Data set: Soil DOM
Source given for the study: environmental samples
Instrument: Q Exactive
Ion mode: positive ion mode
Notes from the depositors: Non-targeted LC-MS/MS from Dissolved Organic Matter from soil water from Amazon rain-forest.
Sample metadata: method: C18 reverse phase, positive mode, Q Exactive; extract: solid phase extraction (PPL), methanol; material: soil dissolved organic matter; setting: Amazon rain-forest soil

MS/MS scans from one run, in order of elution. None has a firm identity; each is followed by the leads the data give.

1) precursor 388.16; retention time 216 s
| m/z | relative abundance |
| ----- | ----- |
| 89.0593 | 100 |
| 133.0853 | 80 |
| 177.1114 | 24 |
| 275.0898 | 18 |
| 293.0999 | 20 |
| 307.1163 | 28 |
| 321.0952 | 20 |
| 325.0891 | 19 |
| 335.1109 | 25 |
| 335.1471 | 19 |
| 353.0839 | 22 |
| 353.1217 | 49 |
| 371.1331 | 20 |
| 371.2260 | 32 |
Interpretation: By mass alone: 133.0853 C6H13O3+, 89.0593 C4H9O2+.

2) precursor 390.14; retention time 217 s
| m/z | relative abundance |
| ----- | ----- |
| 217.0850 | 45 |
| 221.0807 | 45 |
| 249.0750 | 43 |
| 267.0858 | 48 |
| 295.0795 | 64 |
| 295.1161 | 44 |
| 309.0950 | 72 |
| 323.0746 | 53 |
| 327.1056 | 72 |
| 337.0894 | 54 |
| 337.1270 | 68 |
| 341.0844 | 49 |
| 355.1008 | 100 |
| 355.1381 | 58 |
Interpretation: Likely metal adduct ion. Estimated probability 0.62.

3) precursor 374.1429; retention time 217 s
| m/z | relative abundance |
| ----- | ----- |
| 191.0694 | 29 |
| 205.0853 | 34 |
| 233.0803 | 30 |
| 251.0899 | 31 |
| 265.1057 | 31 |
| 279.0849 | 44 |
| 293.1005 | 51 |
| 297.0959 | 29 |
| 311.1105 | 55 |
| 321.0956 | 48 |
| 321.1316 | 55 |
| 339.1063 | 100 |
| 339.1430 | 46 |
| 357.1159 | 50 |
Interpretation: No annotation.

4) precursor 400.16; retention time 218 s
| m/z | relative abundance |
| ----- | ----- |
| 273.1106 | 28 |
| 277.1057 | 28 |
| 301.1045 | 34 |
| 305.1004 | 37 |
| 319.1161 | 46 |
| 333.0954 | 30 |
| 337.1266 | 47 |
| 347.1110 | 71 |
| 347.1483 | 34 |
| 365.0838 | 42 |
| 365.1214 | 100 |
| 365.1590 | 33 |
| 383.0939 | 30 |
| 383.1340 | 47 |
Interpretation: Not annotated.

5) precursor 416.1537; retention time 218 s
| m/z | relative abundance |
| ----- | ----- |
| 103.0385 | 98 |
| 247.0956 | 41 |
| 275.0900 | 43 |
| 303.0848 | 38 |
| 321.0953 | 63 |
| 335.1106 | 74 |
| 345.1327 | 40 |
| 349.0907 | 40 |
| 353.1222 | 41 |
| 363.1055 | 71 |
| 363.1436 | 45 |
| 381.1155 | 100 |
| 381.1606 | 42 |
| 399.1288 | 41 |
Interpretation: By mass alone: 103.0385 C4H7O3+.

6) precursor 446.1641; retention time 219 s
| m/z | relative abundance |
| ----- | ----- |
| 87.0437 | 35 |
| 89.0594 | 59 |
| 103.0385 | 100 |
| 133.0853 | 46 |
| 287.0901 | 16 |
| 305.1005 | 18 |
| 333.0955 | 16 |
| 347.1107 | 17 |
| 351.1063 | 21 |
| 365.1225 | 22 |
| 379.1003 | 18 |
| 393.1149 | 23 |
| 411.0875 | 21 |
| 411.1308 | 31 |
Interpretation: By mass alone: 133.0853 C6H13O3+, 103.0385 C4H7O3+, 89.0594 C4H9O2+, 87.0437 C4H7O2+.

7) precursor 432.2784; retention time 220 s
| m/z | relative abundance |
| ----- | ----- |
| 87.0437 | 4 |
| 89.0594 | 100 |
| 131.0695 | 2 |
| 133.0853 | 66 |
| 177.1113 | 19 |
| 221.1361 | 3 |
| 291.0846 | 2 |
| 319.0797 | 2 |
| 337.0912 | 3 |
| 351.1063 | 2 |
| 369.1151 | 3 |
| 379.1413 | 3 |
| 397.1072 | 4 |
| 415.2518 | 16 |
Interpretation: By mass alone: 133.0853 C6H13O3+, 89.0594 C4H9O2+.

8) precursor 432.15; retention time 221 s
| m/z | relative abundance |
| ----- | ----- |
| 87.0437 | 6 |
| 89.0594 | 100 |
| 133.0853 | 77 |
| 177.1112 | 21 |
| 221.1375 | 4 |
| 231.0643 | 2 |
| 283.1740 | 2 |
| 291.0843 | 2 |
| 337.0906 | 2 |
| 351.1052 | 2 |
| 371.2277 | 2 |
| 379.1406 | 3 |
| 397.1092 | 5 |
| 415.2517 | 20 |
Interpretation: By mass alone: 133.0853 C6H13O3+, 89.0594 C4H9O2+, 87.0437 C4H7O2+.

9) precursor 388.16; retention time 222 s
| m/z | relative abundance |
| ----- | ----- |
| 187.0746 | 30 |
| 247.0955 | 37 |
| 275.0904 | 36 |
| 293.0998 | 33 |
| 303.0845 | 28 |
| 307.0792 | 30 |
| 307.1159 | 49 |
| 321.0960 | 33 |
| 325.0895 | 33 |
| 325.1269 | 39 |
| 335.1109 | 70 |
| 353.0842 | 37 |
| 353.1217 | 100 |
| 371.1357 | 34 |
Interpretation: No annotation.

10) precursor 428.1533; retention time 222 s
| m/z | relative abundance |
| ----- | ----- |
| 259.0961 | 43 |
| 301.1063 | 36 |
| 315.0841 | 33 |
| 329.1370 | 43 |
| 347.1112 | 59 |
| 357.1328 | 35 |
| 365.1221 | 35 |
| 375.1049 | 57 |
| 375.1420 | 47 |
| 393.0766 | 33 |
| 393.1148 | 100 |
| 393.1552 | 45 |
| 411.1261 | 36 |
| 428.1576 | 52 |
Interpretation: Unassigned.

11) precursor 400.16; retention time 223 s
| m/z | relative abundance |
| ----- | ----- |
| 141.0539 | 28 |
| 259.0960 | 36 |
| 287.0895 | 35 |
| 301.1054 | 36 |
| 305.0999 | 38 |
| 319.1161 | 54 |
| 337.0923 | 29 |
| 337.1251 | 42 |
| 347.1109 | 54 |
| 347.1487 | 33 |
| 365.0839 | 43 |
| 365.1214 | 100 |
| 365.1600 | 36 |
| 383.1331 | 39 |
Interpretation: By mass alone: 141.0539 C7H9O3+.

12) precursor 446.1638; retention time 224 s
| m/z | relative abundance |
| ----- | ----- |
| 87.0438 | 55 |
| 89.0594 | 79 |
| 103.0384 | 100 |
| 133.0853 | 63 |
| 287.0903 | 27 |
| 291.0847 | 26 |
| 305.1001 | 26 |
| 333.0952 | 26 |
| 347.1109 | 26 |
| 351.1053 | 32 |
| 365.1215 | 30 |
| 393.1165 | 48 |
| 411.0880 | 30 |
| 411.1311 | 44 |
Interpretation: By mass alone: 133.0853 C6H13O3+, 103.0384 C4H7O3+, 89.0594 C4H9O2+, 87.0438 C4H7O2+.

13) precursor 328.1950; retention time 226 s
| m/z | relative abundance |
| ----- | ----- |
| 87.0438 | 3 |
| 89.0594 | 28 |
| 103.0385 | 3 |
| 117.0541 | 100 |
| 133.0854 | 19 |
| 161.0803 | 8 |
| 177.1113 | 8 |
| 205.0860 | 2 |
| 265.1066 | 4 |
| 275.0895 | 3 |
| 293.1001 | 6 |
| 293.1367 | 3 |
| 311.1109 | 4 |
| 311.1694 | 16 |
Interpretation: By mass alone: 133.0854 C6H13O3+, 117.0541 C5H9O3+, 89.0594 C4H9O2+.

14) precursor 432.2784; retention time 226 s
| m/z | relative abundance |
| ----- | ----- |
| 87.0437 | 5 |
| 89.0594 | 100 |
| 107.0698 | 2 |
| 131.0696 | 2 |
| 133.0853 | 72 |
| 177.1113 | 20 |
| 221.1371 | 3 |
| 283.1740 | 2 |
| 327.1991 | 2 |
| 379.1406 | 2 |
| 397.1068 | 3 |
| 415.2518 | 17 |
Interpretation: By mass alone: 133.0853 C6H13O3+, 89.0594 C4H9O2+, 87.0437 C4H7O2+.

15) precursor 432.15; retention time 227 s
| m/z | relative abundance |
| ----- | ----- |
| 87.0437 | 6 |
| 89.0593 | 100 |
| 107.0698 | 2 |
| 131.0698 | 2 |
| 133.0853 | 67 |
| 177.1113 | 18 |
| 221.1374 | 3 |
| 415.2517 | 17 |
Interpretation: By mass alone: 133.0853 C6H13O3+, 89.0593 C4H9O2+, 87.0437 C4H7O2+.
